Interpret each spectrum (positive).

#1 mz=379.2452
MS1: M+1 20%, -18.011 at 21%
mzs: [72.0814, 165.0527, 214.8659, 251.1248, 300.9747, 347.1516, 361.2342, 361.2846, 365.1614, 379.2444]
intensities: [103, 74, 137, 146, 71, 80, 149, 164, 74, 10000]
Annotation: Ion formula probably C20H36NaO5+. A better scan would help confirm this. Elutes at 6.9 min. CE 40.

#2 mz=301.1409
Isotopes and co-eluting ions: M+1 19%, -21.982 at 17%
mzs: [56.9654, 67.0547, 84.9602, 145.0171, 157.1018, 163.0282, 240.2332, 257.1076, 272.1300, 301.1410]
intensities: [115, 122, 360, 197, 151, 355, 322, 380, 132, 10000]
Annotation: Ion formula probably C16H22NaO4+. A better scan would help confirm this. Elutes at 6.9 min. CE 40.

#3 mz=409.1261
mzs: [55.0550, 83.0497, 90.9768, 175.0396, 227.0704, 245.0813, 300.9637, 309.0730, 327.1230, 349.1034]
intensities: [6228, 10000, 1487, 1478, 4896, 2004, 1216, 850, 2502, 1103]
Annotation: Ion C21H22NaO7+, likely [M+Na]+ of C21H22O7; structure open. Likely class: Coumarins and derivatives. The spectrum may be mixed. Elutes at 6.9 min. CE 40.
Peak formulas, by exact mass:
- 327.1230: C19H19O5+ (loss of C2H3NaO2)
- 309.0730: C16H14NaO5+
- 245.0813: C14H13O4+
- 227.0704: C14H11O3+
- 175.0396: C10H7O3+
- 83.0497: C5H7O+
- 55.0550: C4H7+
Candidates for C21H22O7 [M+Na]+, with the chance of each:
- CC=C(C)C(=O)OC1C(OC(C)=O)c2c(ccc3ccc(=O)oc23)OC1(C)C 27%
- Samidin, CC(=O)OC1c2c(ccc3ccc(=O)oc23)OC(C)(C)C1OC(=O)C=C(C)C 22%
- CC=C(C)C(=O)OC1C(=O)Oc2c(ccc3c2C=CC(C)(C)O3)C1OC(C)=O 5%
- Isosamidin, CC(=O)OC1C(OC(=O)C=C(C)C)c2c(ccc3ccc(=O)oc23)OC1(C)C 4%
- not listed 42%

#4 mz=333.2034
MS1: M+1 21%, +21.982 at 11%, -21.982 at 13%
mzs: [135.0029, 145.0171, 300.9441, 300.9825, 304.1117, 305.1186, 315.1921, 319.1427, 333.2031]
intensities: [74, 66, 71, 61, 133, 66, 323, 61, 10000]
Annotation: Ion formula probably C18H30NaO4+. A better scan would help confirm this. Elutes at 7.0 min. CE 40.

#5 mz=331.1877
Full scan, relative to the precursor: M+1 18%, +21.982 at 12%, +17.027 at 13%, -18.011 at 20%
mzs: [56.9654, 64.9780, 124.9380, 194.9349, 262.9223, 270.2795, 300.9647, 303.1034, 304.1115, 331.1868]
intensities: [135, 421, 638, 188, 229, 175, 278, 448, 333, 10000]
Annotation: Unknown. Elutes at 7.0 min. CE 40.

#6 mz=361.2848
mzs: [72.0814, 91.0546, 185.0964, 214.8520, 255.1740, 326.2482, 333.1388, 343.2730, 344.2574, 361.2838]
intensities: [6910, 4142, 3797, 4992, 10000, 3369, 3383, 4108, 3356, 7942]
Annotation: Ion formula probably C22H37N2O2+. The call may need more than this one scan. The spectrum may be mixed. Elutes at 7.0 min. CE 40.
Peak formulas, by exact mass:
- 361.2838: C22H37N2O2+ precursor
- 326.2482: C22H32NO+ (loss of H2O + NH3)
- 185.0964: C13H13O+
- 91.0546: C7H7+
- 72.0814: C4H10N+

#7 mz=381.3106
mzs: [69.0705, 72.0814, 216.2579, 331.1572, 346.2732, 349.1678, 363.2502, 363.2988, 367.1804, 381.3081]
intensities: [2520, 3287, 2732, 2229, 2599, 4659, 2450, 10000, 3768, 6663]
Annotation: Ion formula probably C22H41N2O3+. Another ion of the same compound would help confirm this. The spectrum may be mixed. Elutes at 7.0 min. CE 40.

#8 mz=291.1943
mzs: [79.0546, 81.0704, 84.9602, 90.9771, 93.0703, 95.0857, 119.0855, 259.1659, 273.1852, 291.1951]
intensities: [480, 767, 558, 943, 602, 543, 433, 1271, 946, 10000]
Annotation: The ion is C18H27O3+. A better scan would help confirm this. The spectrum may be mixed. Elutes at 7.0 min. CE 40.
Peak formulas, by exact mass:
- 291.1951: C18H27O3+ precursor
- 273.1852: C18H25O2+ (loss of H2O)
- 119.0855: C9H11+
- 95.0857: C7H11+
- 93.0703: C7H9+
- 81.0704: C6H9+
- 79.0546: C6H7+

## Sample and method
Source: Triticum aestivum
Acquired on: Thermo Q Exactive HF-X Orbitrap
Extract: 80% methanol
Strain: Zhoumai 22
Material: grain
Method: positive polarity, C18
Sample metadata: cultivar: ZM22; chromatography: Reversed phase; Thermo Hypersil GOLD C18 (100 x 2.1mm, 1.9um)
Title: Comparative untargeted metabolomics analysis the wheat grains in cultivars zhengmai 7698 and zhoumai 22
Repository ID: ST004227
